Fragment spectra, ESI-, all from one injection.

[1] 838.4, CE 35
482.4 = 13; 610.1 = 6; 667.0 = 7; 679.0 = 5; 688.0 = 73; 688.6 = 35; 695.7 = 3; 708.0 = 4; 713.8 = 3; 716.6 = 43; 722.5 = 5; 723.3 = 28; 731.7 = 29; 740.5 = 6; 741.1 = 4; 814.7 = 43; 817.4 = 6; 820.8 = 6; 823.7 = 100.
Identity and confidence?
Reads as multiply charged ion. Another ion of the same compound would help confirm this. Confidence 0.90. The spectrum may be mixed. tR 2836 s.

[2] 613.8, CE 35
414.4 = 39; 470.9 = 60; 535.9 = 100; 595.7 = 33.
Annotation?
Reads as inorganic or metal-containing ion. Confidence 0.65. The spectrum may be mixed. tR 2907 s.

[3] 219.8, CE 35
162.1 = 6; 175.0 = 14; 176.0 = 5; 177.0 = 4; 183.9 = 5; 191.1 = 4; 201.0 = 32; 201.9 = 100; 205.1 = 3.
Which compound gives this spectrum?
Reads as inorganic or metal-containing ion. Confidence 0.65. tR 3235 s.

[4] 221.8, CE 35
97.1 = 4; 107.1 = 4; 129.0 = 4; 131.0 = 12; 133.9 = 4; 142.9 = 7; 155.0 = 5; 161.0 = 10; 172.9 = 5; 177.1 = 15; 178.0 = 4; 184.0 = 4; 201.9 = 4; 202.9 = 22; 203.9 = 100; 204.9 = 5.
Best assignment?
Reads as inorganic or metal-containing ion. Confidence 0.65. The spectrum may be mixed. tR 3269 s.

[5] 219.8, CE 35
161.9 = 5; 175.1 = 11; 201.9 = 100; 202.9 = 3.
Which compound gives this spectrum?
Reads as inorganic or metal-containing ion. Confidence 0.65. tR 3322 s.

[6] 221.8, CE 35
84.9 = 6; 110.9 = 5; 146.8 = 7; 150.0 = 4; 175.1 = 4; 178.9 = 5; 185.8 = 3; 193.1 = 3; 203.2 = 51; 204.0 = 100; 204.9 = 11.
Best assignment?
Reads as inorganic or metal-containing ion. Confidence 0.65. tR 3386 s.

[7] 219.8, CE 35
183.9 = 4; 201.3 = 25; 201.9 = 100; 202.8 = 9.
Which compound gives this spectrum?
Reads as inorganic or metal-containing ion. Confidence 0.65. tR 3476 s.

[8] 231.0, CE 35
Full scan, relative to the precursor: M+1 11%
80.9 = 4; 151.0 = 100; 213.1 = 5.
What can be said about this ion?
Reads as inorganic or metal-containing ion. Confidence 0.65. tR 3597 s.

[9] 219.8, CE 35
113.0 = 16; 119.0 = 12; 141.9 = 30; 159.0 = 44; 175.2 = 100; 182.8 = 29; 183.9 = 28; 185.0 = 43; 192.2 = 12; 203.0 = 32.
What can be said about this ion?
Reads as inorganic or metal-containing ion. Confidence 0.65. tR 3620 s.

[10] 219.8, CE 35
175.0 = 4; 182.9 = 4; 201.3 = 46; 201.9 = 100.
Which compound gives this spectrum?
Reads as inorganic or metal-containing ion. Confidence 0.65. tR 3681 s.

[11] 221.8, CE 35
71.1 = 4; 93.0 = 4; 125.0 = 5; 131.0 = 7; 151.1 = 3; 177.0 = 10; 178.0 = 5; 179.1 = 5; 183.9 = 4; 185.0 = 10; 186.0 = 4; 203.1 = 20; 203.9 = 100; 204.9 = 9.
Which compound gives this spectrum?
Reads as inorganic or metal-containing ion. Confidence 0.65. tR 3702 s.

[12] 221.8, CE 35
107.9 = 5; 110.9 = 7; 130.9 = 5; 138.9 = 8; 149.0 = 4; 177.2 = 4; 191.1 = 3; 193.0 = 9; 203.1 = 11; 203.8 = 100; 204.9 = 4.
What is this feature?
Reads as inorganic or metal-containing ion. Confidence 0.65. tR 3797 s.

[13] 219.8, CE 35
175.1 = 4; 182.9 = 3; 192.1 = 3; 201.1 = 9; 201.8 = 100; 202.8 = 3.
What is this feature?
Reads as inorganic or metal-containing ion. Confidence 0.65. tR 3829 s.

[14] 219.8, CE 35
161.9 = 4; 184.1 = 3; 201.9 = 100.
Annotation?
Reads as inorganic or metal-containing ion. Confidence 0.65. tR 3910 s.

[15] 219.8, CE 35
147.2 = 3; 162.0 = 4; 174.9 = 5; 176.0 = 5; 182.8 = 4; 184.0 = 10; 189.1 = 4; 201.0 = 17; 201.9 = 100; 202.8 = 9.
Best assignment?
Reads as inorganic or metal-containing ion. Confidence 0.65. tR 3940 s.

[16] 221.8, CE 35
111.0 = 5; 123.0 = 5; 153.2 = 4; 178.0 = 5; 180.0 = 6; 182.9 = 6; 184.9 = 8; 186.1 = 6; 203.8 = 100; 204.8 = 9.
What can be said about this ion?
Reads as inorganic or metal-containing ion. Confidence 0.65. tR 3966 s.

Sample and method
Listed for the study as a whole: food metagenome, blank sample
Acquired on: LTQ-FT (Thermo Fisher Scientific)
Sample: food: Liquid milk; organism: food metagenome
Title: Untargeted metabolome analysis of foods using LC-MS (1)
